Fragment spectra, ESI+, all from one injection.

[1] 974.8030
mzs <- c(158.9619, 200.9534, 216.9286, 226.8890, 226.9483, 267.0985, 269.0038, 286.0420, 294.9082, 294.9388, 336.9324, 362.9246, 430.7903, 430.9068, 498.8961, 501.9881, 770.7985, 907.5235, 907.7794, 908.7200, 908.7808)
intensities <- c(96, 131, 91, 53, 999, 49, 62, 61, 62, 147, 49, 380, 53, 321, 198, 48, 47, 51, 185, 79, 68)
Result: Reads as salt cluster ion (C14H10O24F6Na13+). This scan alone may not settle the call. Confidence 0.86. RT 10.2 min.

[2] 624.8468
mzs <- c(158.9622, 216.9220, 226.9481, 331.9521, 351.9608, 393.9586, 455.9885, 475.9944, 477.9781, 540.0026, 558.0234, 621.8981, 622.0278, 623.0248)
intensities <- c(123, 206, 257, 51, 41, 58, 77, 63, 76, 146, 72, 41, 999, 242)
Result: Reads as inorganic or metal-containing ion. This scan alone may not settle the call. Confidence 0.78. RT 9.4 min.

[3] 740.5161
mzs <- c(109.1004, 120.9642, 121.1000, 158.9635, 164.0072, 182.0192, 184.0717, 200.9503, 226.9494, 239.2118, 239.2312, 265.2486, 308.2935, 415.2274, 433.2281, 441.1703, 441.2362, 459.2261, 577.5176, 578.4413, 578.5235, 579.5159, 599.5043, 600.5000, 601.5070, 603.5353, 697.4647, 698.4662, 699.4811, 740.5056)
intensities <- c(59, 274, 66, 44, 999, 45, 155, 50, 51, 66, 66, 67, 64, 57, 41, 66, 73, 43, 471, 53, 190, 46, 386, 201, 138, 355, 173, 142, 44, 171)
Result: Ion formula probably C39H76NNaO8P+. Class: Glycerophospholipids. Confidence 0.76. RT 8.6 min.
Peak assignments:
109.1004 C8H13+
164.0072 C2H8NNaO4P+
265.2486 C16H34NaO+
433.2281 C19H39NaO7P+
441.2362 C21H39NaO6P+
599.5043 C37H68NaO4+ loss of C2H8NO4P
603.5353 C37H72NaO4+ loss of C2H4NO4P
698.4662 C36H70NNaO8P+ loss of C3H6

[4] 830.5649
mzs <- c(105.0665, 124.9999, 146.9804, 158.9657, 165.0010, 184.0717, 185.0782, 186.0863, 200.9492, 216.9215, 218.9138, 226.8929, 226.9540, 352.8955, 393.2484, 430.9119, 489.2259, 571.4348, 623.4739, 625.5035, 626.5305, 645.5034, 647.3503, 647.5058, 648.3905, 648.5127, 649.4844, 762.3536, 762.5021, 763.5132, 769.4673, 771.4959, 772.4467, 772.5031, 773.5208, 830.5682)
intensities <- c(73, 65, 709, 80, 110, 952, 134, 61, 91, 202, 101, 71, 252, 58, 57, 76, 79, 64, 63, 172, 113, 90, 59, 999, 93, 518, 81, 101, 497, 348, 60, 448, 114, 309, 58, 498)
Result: Ion formula probably C46H82NNaO8P+. Class: Glycerophospholipids. Confidence 0.76. RT 8.8 min.
Peak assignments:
146.9804 C2H5NaO4P+
185.0782 C7H14NaO4+
762.5021 C41H74NNaO8P+ loss of C5H8
771.4959 C43H73NaO8P+ loss of C3H9N
830.5682 C46H82NNaO8P+ precursor

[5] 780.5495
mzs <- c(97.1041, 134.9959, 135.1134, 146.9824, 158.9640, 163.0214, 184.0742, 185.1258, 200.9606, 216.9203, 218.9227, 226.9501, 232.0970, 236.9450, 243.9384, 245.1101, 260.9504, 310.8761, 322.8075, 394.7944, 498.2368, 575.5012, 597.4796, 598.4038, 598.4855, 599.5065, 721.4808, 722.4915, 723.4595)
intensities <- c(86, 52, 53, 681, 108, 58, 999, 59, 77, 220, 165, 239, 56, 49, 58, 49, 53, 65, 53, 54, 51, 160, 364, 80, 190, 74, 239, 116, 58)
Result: Likely the lipid PC 36:5 (C44H78NO8P, [M+H]+). Confidence 0.76. RT 9.5 min.
Peak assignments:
146.9824 C4H4O4P+
232.0970 C13H14NO3+
575.5012 C37H67O4+
599.5065 C39H67O4+ loss of C5H12NO4P
721.4808 C41H70O8P+ loss of C3H9N

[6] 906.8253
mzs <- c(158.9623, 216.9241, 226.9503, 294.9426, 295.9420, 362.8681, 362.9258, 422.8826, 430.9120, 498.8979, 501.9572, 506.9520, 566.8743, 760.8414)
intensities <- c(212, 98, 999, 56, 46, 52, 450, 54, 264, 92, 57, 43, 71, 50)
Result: Reads as salt cluster ion (C13H13O26Na14+). Confidence 0.90. RT 10.1 min.

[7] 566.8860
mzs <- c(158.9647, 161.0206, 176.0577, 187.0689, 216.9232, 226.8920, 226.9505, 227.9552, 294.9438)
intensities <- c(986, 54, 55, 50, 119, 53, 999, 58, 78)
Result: Reads as inorganic or metal-containing ion. Confidence 0.80. RT 9.7 min.

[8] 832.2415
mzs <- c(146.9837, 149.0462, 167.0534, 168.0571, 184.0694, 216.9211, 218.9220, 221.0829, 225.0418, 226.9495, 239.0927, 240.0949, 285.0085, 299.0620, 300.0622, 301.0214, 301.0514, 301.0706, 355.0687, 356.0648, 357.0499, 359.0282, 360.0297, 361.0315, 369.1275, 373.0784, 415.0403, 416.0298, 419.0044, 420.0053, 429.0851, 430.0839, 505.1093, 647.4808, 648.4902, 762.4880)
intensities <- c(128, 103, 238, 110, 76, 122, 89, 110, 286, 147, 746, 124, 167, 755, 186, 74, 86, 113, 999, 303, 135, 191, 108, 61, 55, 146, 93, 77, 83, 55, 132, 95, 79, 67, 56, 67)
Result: Reads as siloxane background ion. Confidence 0.95. RT 9.3 min.

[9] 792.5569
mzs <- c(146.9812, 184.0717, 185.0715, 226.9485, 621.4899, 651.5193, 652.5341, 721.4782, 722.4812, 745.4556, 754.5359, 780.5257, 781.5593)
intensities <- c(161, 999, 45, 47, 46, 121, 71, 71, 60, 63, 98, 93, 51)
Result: Ion formula probably C45H79NO8P+. RT 8.4 min.
Peak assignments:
184.0717 C5H15NO4P+
721.4782 C41H70O8P+ loss of C4H9N
722.4812 C40H69NO8P+ loss of C5H10
754.5359 C42H77NO8P+ loss of C3H2

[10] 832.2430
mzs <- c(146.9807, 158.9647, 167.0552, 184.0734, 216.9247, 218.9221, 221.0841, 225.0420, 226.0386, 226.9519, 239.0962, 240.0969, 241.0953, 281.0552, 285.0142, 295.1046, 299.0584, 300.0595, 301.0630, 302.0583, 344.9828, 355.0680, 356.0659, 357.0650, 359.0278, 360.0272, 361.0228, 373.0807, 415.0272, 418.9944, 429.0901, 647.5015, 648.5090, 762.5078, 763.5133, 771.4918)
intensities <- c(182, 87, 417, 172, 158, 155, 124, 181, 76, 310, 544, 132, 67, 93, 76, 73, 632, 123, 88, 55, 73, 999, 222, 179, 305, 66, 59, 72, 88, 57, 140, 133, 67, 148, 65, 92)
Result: Reads as siloxane background ion. Confidence 0.95. RT 9.2 min.

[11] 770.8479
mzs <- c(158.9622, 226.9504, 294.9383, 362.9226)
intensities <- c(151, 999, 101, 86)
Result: Reads as salt cluster ion (C11H7O18F6Na10+). Confidence 0.90. RT 10.2 min.

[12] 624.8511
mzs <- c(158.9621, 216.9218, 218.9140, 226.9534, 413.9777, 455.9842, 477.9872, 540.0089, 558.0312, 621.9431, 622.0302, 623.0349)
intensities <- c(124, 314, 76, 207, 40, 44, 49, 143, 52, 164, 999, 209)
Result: Reads as inorganic or metal-containing ion. This scan alone may not settle the call. Confidence 0.78. RT 9.5 min.

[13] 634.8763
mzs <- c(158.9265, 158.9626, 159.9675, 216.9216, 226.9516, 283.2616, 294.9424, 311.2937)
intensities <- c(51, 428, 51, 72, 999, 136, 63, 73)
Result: Reads as inorganic or metal-containing ion. Confidence 0.80. RT 10.0 min.

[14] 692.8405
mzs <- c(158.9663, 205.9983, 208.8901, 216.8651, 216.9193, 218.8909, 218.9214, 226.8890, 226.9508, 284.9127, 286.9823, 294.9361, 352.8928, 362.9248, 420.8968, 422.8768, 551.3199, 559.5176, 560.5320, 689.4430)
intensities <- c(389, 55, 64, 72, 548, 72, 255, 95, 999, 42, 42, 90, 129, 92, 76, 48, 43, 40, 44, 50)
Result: Reads as inorganic or metal-containing ion. Confidence 0.80. RT 9.9 min.

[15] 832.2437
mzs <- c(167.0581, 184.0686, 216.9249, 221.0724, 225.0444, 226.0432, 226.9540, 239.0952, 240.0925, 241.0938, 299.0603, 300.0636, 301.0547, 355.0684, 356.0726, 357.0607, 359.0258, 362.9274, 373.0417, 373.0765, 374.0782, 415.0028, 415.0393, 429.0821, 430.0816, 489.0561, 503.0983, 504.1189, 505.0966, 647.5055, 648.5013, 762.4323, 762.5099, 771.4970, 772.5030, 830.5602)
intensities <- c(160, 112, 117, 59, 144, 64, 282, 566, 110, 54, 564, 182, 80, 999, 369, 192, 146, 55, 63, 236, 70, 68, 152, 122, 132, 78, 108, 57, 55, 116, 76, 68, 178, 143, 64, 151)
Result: Reads as siloxane background ion. Confidence 0.95. RT 9.2 min.

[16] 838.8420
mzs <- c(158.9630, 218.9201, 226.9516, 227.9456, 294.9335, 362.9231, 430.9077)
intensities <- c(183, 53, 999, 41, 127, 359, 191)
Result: Reads as salt cluster ion (C12H8O20F6Na11+). Confidence 0.89. RT 10.1 min.

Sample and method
Source given for the study: animalia
MS platform: maXis
Preparation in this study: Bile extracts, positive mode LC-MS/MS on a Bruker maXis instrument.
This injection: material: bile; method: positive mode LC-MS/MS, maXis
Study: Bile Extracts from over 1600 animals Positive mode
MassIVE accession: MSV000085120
